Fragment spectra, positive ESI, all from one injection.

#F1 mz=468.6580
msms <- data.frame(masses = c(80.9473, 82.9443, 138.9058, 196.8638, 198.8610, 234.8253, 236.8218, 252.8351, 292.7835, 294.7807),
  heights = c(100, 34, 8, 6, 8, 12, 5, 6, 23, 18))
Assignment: Reads as inorganic or metal-containing ion. Estimated probability 0.80. RT 0.8 min.

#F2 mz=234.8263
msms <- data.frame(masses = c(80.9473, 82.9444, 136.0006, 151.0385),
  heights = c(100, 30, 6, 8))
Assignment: Reads as inorganic or metal-containing ion. Estimated probability 0.80. RT 0.8 min.

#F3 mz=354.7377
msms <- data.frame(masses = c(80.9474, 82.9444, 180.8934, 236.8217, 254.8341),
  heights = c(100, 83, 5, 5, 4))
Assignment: Reads as inorganic or metal-containing ion. Estimated probability 0.80. RT 0.8 min.

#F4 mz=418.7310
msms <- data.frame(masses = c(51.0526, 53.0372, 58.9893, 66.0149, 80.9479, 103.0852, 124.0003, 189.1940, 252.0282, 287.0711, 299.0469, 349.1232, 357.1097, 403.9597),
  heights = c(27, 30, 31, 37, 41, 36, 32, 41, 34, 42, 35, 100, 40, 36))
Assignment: Reads as inorganic or metal-containing ion. This scan alone may not settle the call. Estimated probability 0.78. RT 0.8 min.

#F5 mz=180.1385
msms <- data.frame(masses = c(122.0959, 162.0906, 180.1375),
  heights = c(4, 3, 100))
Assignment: Best ion formula, uncertain: C11H18NO+. Estimated probability 0.76. RT 1.0 min.
Peak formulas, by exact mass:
  122.0959 C8H12N+ (loss of C3H6O)
  180.1375 precursor

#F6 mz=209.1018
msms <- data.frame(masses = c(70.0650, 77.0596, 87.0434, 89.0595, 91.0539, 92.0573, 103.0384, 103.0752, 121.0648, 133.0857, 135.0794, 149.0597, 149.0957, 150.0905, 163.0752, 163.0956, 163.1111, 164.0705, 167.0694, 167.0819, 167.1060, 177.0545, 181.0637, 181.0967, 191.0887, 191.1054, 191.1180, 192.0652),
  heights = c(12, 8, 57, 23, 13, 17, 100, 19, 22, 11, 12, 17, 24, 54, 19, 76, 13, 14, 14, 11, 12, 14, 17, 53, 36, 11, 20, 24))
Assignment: Neutral losses: CH2O2 to 163.0956. Fragments with one fitting formula: 163.0956 C7H15O4+, 135.0794 C9H11O+, 133.0857 C6H13O3+, 103.0752 C5H11O2+, 103.0384 C4H7O3+, 89.0595 C4H9O2+, 87.0434 C4H7O2+, 77.0596 C3H9O2+, 70.0650 C4H8N+. Possible markers: 89.0595 (polyethylene glycol unit). Formula: undetermined. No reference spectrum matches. RT 1.5 min.

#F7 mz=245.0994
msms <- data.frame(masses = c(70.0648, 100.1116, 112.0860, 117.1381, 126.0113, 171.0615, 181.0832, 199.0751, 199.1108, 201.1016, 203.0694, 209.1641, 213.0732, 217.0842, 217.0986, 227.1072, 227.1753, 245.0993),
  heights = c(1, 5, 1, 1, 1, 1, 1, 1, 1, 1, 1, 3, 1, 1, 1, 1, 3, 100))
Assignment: Neutral losses: CH4O to 213.0732, CH2O2 + H2O to 181.0832. Fragments with one fitting formula: 112.0860 C5H10N3+, 70.0648 C4H8N+. Formula: undetermined. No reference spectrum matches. RT 1.7 min.

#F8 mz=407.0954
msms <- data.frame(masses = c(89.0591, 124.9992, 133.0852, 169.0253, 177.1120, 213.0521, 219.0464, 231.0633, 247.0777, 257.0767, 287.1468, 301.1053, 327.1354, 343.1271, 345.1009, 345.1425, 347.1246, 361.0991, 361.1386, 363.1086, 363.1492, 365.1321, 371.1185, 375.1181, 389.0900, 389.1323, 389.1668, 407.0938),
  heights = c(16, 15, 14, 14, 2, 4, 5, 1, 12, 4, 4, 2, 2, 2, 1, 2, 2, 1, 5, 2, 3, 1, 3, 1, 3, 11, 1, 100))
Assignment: Neutral losses: HCl to 371.1185. Fragments with one fitting formula: 133.0852 C6H13O3+, 89.0591 C4H9O2+. Possible markers: 133.0852 (polyethylene glycol unit), 89.0591 (polyethylene glycol unit). Formula: undetermined. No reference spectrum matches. RT 2.3 min.

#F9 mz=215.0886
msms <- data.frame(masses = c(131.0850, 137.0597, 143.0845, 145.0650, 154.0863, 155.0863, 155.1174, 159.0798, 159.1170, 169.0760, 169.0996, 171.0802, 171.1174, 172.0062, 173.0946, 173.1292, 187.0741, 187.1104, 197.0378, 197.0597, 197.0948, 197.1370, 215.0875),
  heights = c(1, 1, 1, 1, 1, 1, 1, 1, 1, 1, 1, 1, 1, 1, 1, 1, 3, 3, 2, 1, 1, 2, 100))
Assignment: Reads as calcium adduct ion (CaC8H19N2S+). Estimated probability 0.52. RT 2.9 min.

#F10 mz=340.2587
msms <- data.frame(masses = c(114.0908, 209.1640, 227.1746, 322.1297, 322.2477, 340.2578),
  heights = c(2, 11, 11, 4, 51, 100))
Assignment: Likely O=C1CCCCCNC(=O)CCCCCNC(=O)CCCCCN1 (C18H33N3O3, [M+H]+). Estimated probability 0.73. RT 4.0 min.
Peak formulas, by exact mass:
  114.0908 C6H12NO+
  209.1640 C12H21N2O+
  227.1746 C12H23N2O2+
  322.2477 C18H32N3O2+ (loss of H2O)
  340.2578 precursor
Structure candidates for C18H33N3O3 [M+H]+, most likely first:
  O=C1CCCCCNC(=O)CCCCCNC(=O)CCCCCN1: 0.73
  other: 0.27

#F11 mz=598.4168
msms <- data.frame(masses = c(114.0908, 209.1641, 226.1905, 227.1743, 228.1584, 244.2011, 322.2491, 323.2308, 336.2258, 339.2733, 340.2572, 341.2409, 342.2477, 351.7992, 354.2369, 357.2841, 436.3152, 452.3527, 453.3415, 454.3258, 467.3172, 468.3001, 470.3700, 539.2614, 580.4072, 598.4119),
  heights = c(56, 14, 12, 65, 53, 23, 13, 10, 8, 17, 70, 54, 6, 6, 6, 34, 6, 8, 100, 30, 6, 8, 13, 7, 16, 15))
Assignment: Likely formula C30H55N5O7 ([M+H]+, ion C30H56N5O7+). Estimated probability 0.81. RT 4.1 min.
Peak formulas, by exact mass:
  114.0908 C6H12NO+
  209.1641 C12H21N2O+
  226.1905 C12H24N3O+
  227.1743 C12H23N2O2+
  228.1584 C12H22NO3+
  244.2011 C12H26N3O2+
  322.2491 C20H34O3+•
  323.2308 C18H31N2O3+
  336.2258 C18H30N3O3+
  339.2733 C18H35N4O2+
  340.2572 C18H34N3O3+
  341.2409 C18H33N2O4+
  342.2477 C16H32N5O3+
  354.2369 C18H32N3O4+
  357.2841 C18H37N4O3+
  436.3152 C24H42N3O4+
  453.3415 C24H45N4O4+
  454.3258 C24H44N3O5+
  598.4119 precursor
Structure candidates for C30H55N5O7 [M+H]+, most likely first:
  NC(=O)CCCCCNC(=O)CCCCCNC(=O)CCCCCNC(=O)CCCCCNC(=O)CCCCC(=O)O (in silico): 0.10
  other: 0.90

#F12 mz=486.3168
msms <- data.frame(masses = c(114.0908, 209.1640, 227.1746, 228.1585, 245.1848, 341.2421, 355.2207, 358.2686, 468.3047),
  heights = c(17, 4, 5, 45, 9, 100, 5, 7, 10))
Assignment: Likely O=C(O)CCCCCNC(=O)CCCCCNC(=O)CCCCCNC(=O)CCCCC(=O)O (C24H43N3O7, [M+H]+). Estimated probability 0.72. RT 4.3 min.
Peak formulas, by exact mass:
  114.0908 C6H12NO+
  209.1640 C12H21N2O+
  227.1746 C12H23N2O2+
  228.1585 C12H22NO3+ from *CCCCCC(=O)NCCCCCC(=O)O
  245.1848 C12H25N2O3+ from *NCCCCCC(=O)NCCCCCC(=O)O
  341.2421 C18H33N2O4+ from *CCCCCC(=O)NCCCCCC(=O)NCCCCCC(=O)O
  355.2207 C18H31N2O5+ from *C(=O)CCCCCNC(=O)CCCCCNC(=O)CCCCC(=O)O
  358.2686 C18H36N3O4+ from *NCCCCCC(=O)NCCCCCC(=O)NCCCCCC(=O)O
  468.3047 C24H42N3O6+ (loss of H2O)
Structure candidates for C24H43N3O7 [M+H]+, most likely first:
  O=C(O)CCCCCNC(=O)CCCCCNC(=O)CCCCCNC(=O)CCCCC(=O)O: 0.72
  other: 0.28

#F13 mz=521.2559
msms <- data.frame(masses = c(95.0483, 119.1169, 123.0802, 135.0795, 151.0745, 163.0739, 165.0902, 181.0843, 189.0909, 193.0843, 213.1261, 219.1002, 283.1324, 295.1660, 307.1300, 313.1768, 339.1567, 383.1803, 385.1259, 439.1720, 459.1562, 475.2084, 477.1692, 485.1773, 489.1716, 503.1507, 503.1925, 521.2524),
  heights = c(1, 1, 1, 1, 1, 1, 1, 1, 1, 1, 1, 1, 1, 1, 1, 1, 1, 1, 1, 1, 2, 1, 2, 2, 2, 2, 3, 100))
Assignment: Best ion formula, uncertain: C22H42NaO12+. Another ion of the same compound would help confirm this. RT 4.6 min.

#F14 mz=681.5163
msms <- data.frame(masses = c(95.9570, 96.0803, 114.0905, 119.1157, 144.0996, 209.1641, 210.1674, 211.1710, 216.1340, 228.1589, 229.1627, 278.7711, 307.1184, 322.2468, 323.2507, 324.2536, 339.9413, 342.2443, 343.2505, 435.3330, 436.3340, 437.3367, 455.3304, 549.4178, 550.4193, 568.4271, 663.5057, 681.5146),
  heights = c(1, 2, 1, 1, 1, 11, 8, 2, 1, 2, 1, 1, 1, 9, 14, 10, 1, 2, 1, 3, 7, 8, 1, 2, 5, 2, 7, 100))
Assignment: Fragments with one fitting formula: 114.0905 C6H12NO+, 96.0803 C6H10N+. Formula: undetermined. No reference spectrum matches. RT 4.6 min.

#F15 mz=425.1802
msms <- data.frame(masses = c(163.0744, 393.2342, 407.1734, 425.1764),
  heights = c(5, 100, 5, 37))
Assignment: Best ion formula, uncertain: C21H29O9+. Another ion of the same compound would help confirm this. RT 4.7 min.

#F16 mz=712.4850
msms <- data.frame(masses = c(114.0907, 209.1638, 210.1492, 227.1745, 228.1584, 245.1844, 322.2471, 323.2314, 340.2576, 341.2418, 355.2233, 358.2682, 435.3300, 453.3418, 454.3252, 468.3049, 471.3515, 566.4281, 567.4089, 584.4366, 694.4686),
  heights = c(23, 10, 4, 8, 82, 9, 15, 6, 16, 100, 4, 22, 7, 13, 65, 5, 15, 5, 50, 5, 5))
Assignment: [M+H]+ of C36H65N5O9; best candidate, uncertain: O=C(O)CCCCCNC(=O)CCCCCNC(=O)CCCCCNC(=O)CCCCCNC(=O)CCCCCNC(=O)CCCCC(=O)O. Estimated probability 0.70. RT 4.8 min.
Peak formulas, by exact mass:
  114.0907 C6H12NO+
  209.1638 C12H21N2O+
  227.1745 C12H23N2O2+
  228.1584 C12H22NO3+
  245.1844 C12H25N2O3+
  322.2471 C18H32N3O2+
  323.2314 C18H31N2O3+
  340.2576 C18H34N3O3+
  341.2418 C18H33N2O4+
  358.2682 C18H36N3O4+
  453.3418 C24H45N4O4+
  454.3252 C24H44N3O5+
  468.3049 C24H42N3O6+
  471.3515 C24H47N4O5+
  566.4281 C35H56N3O3+
  567.4089 C30H55N4O6+
Structure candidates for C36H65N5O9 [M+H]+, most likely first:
  O=C(O)CCCCCNC(=O)CCCCCNC(=O)CCCCCNC(=O)CCCCCNC(=O)CCCCCNC(=O)CCCCC(=O)O: 0.70
  other: 0.30

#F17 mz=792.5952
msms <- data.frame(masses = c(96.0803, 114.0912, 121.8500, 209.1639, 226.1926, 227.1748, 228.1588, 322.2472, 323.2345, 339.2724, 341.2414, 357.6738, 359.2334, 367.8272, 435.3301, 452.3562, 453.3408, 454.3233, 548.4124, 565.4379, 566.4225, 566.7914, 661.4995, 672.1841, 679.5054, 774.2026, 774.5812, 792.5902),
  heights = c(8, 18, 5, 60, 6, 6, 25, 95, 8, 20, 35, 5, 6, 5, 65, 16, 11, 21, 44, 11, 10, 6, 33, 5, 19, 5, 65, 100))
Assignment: Neutral losses: H2O to 774.5812. Fragments with one fitting formula: 114.0912 C6H12NO+, 96.0803 C6H10N+. Formula: undetermined. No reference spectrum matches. RT 4.9 min.

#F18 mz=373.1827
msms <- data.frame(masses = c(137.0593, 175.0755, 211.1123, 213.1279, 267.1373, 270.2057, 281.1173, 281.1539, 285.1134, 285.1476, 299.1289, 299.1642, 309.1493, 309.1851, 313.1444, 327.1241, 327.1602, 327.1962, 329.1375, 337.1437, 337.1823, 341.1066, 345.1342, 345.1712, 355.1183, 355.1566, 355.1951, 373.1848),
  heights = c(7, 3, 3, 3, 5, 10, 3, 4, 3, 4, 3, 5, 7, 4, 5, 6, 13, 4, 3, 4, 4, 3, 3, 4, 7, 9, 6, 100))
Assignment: Reads as calcium adduct ion (CaC16H33N2O3S+). Estimated probability 0.67. RT 4.9 min.

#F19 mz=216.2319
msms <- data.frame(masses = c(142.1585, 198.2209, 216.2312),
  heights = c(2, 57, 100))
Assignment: A weak lead: SPB 13:0;O, C13H29NO, [M+H]+. Estimated probability 0.59. RT 4.9 min.
Peak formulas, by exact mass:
  142.1585 C9H20N+ (loss of C4H10O)
  198.2209 C13H28N+ (loss of H2O)
  216.2312 precursor

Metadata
Source given for the study: environmental samples
Acquired on: LTQ Orbitrap Elite
Study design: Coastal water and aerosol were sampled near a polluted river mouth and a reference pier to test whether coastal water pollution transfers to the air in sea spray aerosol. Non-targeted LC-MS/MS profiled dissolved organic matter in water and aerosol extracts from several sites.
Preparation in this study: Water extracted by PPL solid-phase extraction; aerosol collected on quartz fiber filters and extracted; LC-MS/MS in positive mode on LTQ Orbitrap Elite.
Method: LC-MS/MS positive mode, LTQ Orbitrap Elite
Site: Border Field
Latitude and longitude as deposited: 32.54 N, 117.13 W
Material: seawater or river water
Setting: surf zone
Extract: PPL solid-phase extraction
Data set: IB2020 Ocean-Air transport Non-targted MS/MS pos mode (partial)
